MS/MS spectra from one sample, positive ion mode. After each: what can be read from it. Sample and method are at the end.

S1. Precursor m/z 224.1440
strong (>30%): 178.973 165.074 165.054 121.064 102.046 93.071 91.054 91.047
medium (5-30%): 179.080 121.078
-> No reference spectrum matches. No formula scored well. Low-mass fragments fit 93.071 C7H9+. Elutes at 1123 s.

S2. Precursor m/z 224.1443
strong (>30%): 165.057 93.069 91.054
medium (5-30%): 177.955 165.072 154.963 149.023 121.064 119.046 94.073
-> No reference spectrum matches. Tentative formulas, best first: C16H18N+ (35% of fragment height). If right, neutral C16H17N, [M+H]+. Elutes at 1125 s.

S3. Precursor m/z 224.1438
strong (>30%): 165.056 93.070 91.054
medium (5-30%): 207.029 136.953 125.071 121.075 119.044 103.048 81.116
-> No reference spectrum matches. Tentative formulas, best first: C16H18N+ (32% of fragment height). Elutes at 1087 s.

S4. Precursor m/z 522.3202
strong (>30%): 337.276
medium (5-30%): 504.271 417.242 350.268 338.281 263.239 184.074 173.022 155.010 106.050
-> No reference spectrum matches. No formula scored well. Low-mass fragments fit 106.050 C3H8NO3+. Elutes at 836 s.

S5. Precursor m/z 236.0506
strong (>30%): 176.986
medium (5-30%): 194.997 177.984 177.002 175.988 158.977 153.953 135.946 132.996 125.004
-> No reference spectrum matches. Tentative formulas, best first: C10H10N3O2S+ (49% of fragment height). Elutes at 1038 s.

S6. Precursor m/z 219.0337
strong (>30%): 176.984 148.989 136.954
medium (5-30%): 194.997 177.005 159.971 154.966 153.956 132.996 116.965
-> Reads as inorganic or metal-containing ion. Confidence 0.80. Elutes at 1065 s.

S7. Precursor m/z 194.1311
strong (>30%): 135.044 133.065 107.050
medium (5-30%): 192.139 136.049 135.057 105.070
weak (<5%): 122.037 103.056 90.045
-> Ion formula C10H16N3O+; adduct and structure open. This scan alone may not settle the call. Confidence 0.95. Elutes at 1010 s.
Candidates for C10H15N3O [M+H]+, with the chance of each: Guanoxyfen, N=C(N)NCCCOc1ccccc1, p=0.39; N-[2-(1H-imidazol-5-yl)ethyl]-3-methylbut-2-enamide, CC(C)=CC(=O)NCCc1cnc[nH]1, p=0.09; N-(4-aminobutyl)pyridine-2-carboxamide, NCCCCNC(=O)c1ccccn1, p=0.03; not listed, p=0.49

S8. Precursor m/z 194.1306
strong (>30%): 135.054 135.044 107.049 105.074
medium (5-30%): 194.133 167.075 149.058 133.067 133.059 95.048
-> Best ion formula, uncertain: C10H16N3O+. The call may need more than this one scan. Some main peaks are unassigned, so the spectrum may be mixed. Elutes at 792 s.

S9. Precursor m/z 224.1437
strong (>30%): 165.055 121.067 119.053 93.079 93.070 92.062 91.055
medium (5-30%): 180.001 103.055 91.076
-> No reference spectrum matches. Tentative formulas, best first: C8H22N3O2S+ (59% of fragment height). Low-mass fragments fit 91.076 C4H11O2+. Elutes at 1140 s.

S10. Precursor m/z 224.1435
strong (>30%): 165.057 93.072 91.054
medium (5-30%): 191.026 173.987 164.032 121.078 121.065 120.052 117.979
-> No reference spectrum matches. Tentative formulas, best first: C16H18N+ (35% of fragment height). Low-mass fragments fit 93.072 C7H9+. Elutes at 1116 s.

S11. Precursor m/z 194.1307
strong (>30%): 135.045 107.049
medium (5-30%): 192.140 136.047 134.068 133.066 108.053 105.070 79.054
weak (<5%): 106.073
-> Best ion formula, uncertain: C10H16N3O+. This scan alone may not settle the call. Elutes at 1016 s.

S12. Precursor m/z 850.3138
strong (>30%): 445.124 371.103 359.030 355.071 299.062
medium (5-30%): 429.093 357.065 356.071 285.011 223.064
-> Reads as siloxane background ion. Confidence 0.95. Elutes at 1006 s.

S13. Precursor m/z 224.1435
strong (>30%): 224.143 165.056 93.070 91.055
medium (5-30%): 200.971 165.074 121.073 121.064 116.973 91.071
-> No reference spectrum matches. Tentative formulas, best first: C16H18N+ (31% of fragment height). Elutes at 788 s.

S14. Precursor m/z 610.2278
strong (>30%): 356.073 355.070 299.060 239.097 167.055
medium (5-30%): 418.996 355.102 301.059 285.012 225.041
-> Reads as siloxane background ion. This scan alone may not settle the call. Confidence 0.93. Elutes at 912 s.

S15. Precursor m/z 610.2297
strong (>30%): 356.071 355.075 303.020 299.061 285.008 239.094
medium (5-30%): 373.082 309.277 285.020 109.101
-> Reads as siloxane background ion. This scan alone may not settle the call. Confidence 0.79. Elutes at 965 s.

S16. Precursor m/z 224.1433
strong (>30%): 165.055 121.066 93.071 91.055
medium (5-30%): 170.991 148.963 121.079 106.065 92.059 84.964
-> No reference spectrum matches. No formula scored well. Low-mass fragments fit 93.071 C7H9+. Elutes at 774 s.

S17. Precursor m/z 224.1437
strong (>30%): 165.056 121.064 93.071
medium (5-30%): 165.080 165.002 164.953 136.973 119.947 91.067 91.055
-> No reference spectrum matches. No formula scored well. Low-mass fragments fit 93.071 C7H9+. Elutes at 1129 s.

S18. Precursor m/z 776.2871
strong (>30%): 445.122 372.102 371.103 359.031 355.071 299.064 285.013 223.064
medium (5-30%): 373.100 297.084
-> Reads as siloxane background ion. Confidence 0.95. Elutes at 956 s.

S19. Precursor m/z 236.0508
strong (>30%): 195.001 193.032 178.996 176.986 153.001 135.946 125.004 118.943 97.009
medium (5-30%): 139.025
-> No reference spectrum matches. Tentative formulas, best first: C10H10N3O2S+ (38% of fragment height). Elutes at 1162 s.

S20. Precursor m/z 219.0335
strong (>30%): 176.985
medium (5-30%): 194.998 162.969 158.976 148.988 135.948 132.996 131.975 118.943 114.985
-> Reads as inorganic or metal-containing ion. Confidence 0.80. Elutes at 1051 s.

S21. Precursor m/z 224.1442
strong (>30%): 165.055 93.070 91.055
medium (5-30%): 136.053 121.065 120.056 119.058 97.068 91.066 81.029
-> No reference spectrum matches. No formula scored well. Low-mass fragments fit 93.070 C7H9+. Elutes at 1157 s.

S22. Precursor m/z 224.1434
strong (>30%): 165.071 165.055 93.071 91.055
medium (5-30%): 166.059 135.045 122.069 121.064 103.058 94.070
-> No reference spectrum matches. Tentative formulas, best first: C16H18N+ (44% of fragment height). If right, neutral C16H17N, [M+H]+. Assuming C16H18N+: main product ions: 165.071 C13H9+, 91.055 C7H7+. Elutes at 1081 s.

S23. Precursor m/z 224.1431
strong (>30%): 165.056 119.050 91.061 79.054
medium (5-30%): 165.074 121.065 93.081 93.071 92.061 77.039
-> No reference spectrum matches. No formula scored well. Low-mass fragments fit 93.071 C7H9+. Elutes at 1134 s.

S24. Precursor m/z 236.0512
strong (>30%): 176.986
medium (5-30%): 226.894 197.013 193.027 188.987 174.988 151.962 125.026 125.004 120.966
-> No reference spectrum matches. No formula scored well. Elutes at 1158 s.

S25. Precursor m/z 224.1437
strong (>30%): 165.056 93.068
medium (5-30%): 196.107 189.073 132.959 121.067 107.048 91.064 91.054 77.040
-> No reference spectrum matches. Tentative formulas, best first: C16H18N+ (35% of fragment height). Elutes at 1099 s.

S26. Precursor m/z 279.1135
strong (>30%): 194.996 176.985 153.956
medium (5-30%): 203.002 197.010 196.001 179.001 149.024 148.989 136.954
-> Reads as metal adduct ion. Confidence 0.54. Elutes at 1038 s.

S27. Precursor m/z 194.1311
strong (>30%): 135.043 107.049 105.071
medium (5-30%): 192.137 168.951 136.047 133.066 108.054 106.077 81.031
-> Best ion formula, uncertain: C10H16N3O+. The call may need more than this one scan. Confidence 0.52. Elutes at 798 s.
Candidates for C10H15N3O [M+H]+, with the chance of each: Guanoxyfen, N=C(N)NCCCOc1ccccc1, p=0.20; N-[2-(1H-imidazol-5-yl)ethyl]-3-methylbut-2-enamide, CC(C)=CC(=O)NCCc1cnc[nH]1, p=0.05; not listed, p=0.75

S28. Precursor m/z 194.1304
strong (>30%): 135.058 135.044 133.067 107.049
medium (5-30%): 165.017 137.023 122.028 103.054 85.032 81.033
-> Best ion formula, uncertain: C10H16N3O+. The call may need more than this one scan. Elutes at 775 s.

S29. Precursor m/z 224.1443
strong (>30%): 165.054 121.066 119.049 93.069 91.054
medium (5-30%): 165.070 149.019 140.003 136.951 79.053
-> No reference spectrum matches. No formula scored well. Mass differences fit C3H9N to 165.070. Elutes at 1078 s.

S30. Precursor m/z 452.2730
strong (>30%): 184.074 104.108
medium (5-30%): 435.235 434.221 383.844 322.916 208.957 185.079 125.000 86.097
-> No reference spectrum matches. No formula scored well. Low-mass fragments fit 104.108 C5H14NO+, 86.097 C5H12N+. Elutes at 815 s.

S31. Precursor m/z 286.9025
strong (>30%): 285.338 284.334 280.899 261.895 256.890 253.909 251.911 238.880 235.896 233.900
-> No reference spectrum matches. No formula scored well. Mass differences fit CH2O to 256.890. Elutes at 832 s.

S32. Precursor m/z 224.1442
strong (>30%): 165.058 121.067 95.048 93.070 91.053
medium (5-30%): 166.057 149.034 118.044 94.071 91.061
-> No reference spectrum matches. Tentative formulas, best first: C8H22N3O2S+ (59% of fragment height). Elutes at 1166 s.

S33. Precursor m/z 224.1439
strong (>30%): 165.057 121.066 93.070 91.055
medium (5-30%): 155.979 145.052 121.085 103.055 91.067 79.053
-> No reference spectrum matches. Tentative formulas, best first: C8H22N3O2S+ (56% of fragment height). Elutes at 1063 s.

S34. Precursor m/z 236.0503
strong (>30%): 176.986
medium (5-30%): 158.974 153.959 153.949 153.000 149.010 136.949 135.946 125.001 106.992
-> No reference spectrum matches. Tentative formulas, best first: C10H10N3O2S+ (31% of fragment height). Elutes at 1070 s.
